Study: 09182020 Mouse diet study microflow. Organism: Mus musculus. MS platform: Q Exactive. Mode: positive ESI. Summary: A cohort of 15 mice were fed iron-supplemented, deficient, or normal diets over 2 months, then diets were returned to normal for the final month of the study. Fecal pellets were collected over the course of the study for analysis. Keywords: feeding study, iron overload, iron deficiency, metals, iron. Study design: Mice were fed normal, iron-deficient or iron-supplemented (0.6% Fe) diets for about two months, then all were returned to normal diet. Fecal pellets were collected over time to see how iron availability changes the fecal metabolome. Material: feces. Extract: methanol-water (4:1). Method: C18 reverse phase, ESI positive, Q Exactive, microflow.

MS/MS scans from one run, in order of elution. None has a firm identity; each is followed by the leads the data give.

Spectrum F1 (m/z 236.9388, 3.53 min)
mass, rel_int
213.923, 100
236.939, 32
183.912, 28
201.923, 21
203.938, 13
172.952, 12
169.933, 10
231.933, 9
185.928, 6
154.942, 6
Reads as inorganic or metal-containing ion.

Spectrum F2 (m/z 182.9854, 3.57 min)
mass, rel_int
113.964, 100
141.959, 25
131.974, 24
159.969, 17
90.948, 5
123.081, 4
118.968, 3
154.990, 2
Reads as inorganic or metal-containing ion.

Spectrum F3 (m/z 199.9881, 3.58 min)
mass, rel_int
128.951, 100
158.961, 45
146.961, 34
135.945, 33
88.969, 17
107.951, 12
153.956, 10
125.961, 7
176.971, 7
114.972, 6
Reads as inorganic or metal-containing ion.

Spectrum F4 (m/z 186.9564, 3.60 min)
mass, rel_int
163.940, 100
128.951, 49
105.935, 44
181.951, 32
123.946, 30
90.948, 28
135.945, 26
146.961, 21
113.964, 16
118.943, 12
Reads as inorganic or metal-containing ion.

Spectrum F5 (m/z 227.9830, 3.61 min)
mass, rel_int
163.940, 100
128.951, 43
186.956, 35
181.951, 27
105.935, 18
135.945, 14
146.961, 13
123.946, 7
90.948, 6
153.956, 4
Reads as inorganic or metal-containing ion.

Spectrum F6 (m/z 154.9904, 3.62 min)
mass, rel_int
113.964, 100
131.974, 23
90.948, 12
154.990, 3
Reads as inorganic or metal-containing ion.

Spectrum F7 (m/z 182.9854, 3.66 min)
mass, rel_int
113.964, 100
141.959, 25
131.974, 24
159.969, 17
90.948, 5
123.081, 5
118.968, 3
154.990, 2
Reads as inorganic or metal-containing ion.

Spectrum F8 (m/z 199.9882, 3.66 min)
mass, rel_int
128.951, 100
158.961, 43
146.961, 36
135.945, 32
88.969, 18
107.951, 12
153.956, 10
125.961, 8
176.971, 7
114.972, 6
Reads as inorganic or metal-containing ion.

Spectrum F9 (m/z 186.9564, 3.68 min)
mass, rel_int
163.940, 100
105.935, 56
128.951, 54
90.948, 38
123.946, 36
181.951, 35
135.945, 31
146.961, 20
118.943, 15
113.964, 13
Reads as inorganic or metal-containing ion.

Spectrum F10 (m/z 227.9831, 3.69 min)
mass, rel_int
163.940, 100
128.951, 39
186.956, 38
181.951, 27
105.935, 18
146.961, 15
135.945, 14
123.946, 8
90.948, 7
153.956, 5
Reads as inorganic or metal-containing ion.

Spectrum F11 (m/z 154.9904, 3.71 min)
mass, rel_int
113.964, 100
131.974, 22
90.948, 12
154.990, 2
Reads as inorganic or metal-containing ion.

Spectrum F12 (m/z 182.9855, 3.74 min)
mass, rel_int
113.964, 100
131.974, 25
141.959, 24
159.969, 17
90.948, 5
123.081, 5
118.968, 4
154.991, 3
Reads as inorganic or metal-containing ion.

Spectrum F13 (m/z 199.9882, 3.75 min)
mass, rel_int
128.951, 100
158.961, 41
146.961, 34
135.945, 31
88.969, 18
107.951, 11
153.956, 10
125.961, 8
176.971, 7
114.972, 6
Reads as inorganic or metal-containing ion.

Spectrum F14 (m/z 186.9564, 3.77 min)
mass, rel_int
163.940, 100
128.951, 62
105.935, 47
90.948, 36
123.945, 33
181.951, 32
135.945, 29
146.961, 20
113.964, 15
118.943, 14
Reads as inorganic or metal-containing ion.

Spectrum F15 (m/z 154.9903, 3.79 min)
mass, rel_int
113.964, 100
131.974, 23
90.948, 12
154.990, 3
Reads as inorganic or metal-containing ion.

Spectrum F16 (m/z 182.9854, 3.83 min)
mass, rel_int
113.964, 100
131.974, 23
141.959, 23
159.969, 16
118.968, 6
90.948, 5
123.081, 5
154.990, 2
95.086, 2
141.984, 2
Reads as inorganic or metal-containing ion.

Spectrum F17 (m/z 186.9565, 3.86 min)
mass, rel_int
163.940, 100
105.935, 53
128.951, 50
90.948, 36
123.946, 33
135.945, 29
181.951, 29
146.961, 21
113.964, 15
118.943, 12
Reads as inorganic or metal-containing ion.

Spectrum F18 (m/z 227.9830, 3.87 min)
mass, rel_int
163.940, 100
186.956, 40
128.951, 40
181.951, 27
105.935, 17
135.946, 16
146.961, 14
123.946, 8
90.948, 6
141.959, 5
Reads as inorganic or metal-containing ion.

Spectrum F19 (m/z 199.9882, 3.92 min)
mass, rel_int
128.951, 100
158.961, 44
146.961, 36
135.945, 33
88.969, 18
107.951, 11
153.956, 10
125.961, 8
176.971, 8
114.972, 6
Reads as inorganic or metal-containing ion.

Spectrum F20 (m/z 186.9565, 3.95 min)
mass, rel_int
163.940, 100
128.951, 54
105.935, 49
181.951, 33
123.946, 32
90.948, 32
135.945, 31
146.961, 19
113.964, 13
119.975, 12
Reads as inorganic or metal-containing ion.

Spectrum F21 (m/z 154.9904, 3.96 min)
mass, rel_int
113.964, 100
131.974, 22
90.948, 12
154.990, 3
Reads as inorganic or metal-containing ion.

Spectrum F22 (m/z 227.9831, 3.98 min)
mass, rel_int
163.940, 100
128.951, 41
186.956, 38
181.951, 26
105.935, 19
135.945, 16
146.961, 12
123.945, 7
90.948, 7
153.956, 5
Reads as inorganic or metal-containing ion.

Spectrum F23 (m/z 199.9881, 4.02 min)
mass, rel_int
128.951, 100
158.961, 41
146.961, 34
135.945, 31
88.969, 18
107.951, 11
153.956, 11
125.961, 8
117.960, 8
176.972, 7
Reads as inorganic or metal-containing ion.

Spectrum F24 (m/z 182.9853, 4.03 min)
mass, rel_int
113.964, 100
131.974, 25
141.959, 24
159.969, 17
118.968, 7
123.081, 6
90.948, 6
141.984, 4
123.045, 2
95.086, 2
Reads as inorganic or metal-containing ion.

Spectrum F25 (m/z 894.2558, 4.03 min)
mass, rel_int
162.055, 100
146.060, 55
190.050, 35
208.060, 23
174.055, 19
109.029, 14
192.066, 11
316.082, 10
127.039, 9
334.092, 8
Low-mass fragments fit 146.060 C9H8NO+, 127.039 C6H7O3+, 109.029 C6H5O2+. Formula: undetermined. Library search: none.

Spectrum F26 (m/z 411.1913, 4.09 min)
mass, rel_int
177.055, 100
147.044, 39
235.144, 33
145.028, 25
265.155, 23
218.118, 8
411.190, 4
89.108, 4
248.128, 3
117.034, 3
Likely COc1cc(C=CC(=O)NCCCCNC(=O)C=Cc2ccc(O)cc2)ccc1O (C23H26N2O5, [M+H]+). Class: Cinnamic acids and derivatives.
Ranked candidates for C23H26N2O5 [M+H]+: COc1cc(C=CC(=O)NCCCCNC(=O)C=Cc2ccc(O)cc2)ccc1O: 73%; Coumaroyl feruloylputrescine, COc1cc(C=CC(=O)N(CCCCN)C(=O)C=Cc2ccc(O)cc2)ccc1O: 4%; something else: 23%
Assigned peaks: m/z 145.028 C9H5O2+; m/z 147.044 C9H7O2+ coumaroyl acylium; m/z 177.055 C10H9O3+ feruloyl acylium; m/z 218.118 C13H16NO2+; m/z 235.144 C13H19N2O2+; m/z 265.155 C14H21N2O3+; m/z 411.190 C23H27N2O5+ precursor

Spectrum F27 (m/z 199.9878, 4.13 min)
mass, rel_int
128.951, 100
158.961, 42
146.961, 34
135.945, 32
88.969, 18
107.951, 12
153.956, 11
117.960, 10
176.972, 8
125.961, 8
Reads as inorganic or metal-containing ion.

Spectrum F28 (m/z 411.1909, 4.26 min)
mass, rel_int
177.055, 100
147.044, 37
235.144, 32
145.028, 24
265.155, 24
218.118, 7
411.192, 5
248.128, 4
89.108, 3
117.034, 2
Likely COc1cc(C=CC(=O)NCCCCNC(=O)C=Cc2ccc(O)cc2)ccc1O (C23H26N2O5, [M+H]+). Class: Cinnamic acids and derivatives.
Ranked candidates for C23H26N2O5 [M+H]+: COc1cc(C=CC(=O)NCCCCNC(=O)C=Cc2ccc(O)cc2)ccc1O: 73%; Coumaroyl feruloylputrescine, COc1cc(C=CC(=O)N(CCCCN)C(=O)C=Cc2ccc(O)cc2)ccc1O: 4%; something else: 23%
Assigned peaks: m/z 145.028 C9H5O2+; m/z 147.044 C9H7O2+ coumaroyl acylium; m/z 177.055 C10H9O3+ feruloyl acylium; m/z 218.118 C13H16NO2+; m/z 235.144 C13H19N2O2+; m/z 265.155 C14H21N2O3+; m/z 411.192 C23H27N2O5+ precursor

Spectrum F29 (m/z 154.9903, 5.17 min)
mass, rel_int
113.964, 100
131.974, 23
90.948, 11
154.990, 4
Reads as inorganic or metal-containing ion.

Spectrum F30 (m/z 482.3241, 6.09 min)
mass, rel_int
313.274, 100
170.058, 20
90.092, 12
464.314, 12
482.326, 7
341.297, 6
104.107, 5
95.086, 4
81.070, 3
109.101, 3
C23H49NO7P+; most likely C23H48NO7P as [M+H]+. No structure assigned. Class: Glycerophospholipids. This scan alone may not settle the call.
Ranked candidates for C23H48NO7P [M+H]+: CCCCCCCCCCCCCCCCC(=O)OCC(O)COP(=O)(O)OCCNC (in silico): 15%; something else: 85%
Assigned peaks: m/z 90.092 C4H12NO+; m/z 95.086 C7H11+; m/z 104.107 C5H14NO+; m/z 170.058 C4H13NO4P+; m/z 313.274 C19H37O3+; m/z 464.314 C23H47NO6P+ loss of H2O; m/z 482.326 C23H49NO7P+ precursor
